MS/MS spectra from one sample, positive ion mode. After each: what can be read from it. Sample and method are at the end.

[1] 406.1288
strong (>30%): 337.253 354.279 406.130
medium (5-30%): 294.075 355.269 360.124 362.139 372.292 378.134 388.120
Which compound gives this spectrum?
Neutral losses: H2O to 388.120, CO to 378.134, CO2 to 362.139, CH2O2 to 360.124. Eluted at 753 s.

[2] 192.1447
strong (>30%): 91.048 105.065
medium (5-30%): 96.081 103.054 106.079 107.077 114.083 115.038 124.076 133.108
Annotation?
By mass alone: 105.065 C3H9N2O2+. Eluted at 759 s.

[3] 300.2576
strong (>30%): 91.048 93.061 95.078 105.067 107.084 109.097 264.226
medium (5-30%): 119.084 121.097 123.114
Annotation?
Tentative composition C17H34NO3+. Much of the strong signal is not assigned to this ion. Eluted at 770 s.

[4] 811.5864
strong (>30%): 335.237 336.240 [C16H34NO6+] 388.285 [C24H38NO3+] 406.295 [C24H40NO4+] 407.298 811.583 [C48H79N2O8+ (precursor)]
medium (5-30%): 352.263 [C24H34NO+] 353.253 [C17H37O7+] 370.276 [C24H36NO2+] 389.288
Best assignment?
Tentative composition C48H79N2O8+. (p = 0.76). Eluted at 784 s.

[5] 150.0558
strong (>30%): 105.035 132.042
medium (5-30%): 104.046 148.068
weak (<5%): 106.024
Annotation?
Ion formula C8H8NO2+; adduct and structure open. Eluted at 832 s.

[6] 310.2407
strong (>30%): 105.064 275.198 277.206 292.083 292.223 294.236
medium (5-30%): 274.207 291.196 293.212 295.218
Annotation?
Tentative composition C18H32NO3+. Much of the strong signal is not assigned to this ion. Eluted at 849 s.

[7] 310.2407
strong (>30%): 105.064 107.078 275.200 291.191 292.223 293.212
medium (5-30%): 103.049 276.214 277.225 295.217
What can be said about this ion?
Tentative composition C18H32NO3+. Much of the strong signal is not assigned to this ion. Eluted at 851 s.

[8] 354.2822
strong (>30%): 319.239 [C24H31+ loss of H2O + NH3] 337.253 [C24H33O+ loss of NH3] 354.278 [C24H36NO+ (precursor)]
medium (5-30%): 105.066 295.237 320.245 336.267 [C24H34N+ loss of H2O] 338.256
weak (<5%): 91.050 95.077
What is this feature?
Tentative composition C24H36NO+. (p = 0.73). Eluted at 866 s.

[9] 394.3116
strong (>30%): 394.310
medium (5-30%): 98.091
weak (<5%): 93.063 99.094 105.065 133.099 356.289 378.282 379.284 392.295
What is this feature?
Ion formula C27H40NO+; adduct and structure open. Eluted at 907 s.

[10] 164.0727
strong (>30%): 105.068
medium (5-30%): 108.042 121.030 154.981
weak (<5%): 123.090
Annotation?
Tentative formulas, best first: C9H10NO2+ (62% of fragment height). Eluted at 929 s.

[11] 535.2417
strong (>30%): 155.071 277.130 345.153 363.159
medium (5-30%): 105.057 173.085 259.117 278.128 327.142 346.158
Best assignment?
Tentative formulas, best first: C25H35N4O9+ (80% of fragment height). Eluted at 929 s.

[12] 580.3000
strong (>30%): 345.153 [C16H25O8+] 363.164 [C16H27O9+] 580.299 [C26H46NO13+ (precursor)]
medium (5-30%): 277.131 327.143 [C16H23O7+] 346.165 431.197 432.190 [C19H30NO10+] 449.201 [C20H33O11+] 450.201 [C19H32NO11+]
Annotation?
Tentative composition C26H46NO13+. A better scan would help confirm this. (p = 0.69). Eluted at 930 s.

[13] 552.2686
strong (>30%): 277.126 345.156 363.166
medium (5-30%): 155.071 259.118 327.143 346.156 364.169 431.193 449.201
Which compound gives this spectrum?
Not annotated. Eluted at 931 s.

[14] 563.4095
strong (>30%): 527.384 [C32H51N2O4+ loss of 2 H2O] 545.394 [C32H53N2O5+ loss of H2O] 546.393
medium (5-30%): 112.072 509.371 [C32H49N2O3+ loss of 3 H2O] 528.384 547.394 563.402 [C32H55N2O6+ (precursor)]
weak (<5%): 339.269 529.387
Annotation?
Ion C32H55N2O6+, likely [M+H]+ of C32H54N2O6; structure open. Class: Steroids and steroid derivatives. (p = 0.86). Eluted at 938 s.
Structure candidates for C32H54N2O6 [M+H]+, most likely first: CC(=O)NC(CCCCNC1CCC2(C)C(C1)CC(O)C1C2CCC2(C)C(C(C)CCC(=O)O)CCC12)C(=O)O 12%; CC(=O)NC(CCCCNC(=O)CCC(C)C1CCC2C3C(O)CC4CC(O)CCC4(C)C3CCC12C)C(=O)O (in silico) 4%; other 84%

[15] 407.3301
strong (>30%): 337.252 [C19H33N2O3+ loss of C5H10] 354.280 [C24H36NO+ loss of 2 H2O + NH3] 355.268 372.290 [C24H38NO2+ loss of H2O + NH3] 390.300 [C24H40NO3+ loss of NH3]
medium (5-30%): 105.067 [C3H9N2O2+] 338.255 356.268 373.293 391.303
Identity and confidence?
Ion C24H43N2O3+, likely [M+NH4]+ of C24H39NO3; structure open. Class: Steroids and steroid derivatives. (p = 0.74). Eluted at 941 s.

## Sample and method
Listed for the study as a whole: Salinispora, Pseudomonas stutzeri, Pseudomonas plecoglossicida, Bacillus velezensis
Acquired on: micrOTOF-Q II
Preparation in this study: Cultivation in A1 liquid medium, ethyl acetate extraction, LC-MS on micrOTOF-Q II.
Material: culture extract
Medium: A1 liquid medium
Extract: ethyl acetate
Data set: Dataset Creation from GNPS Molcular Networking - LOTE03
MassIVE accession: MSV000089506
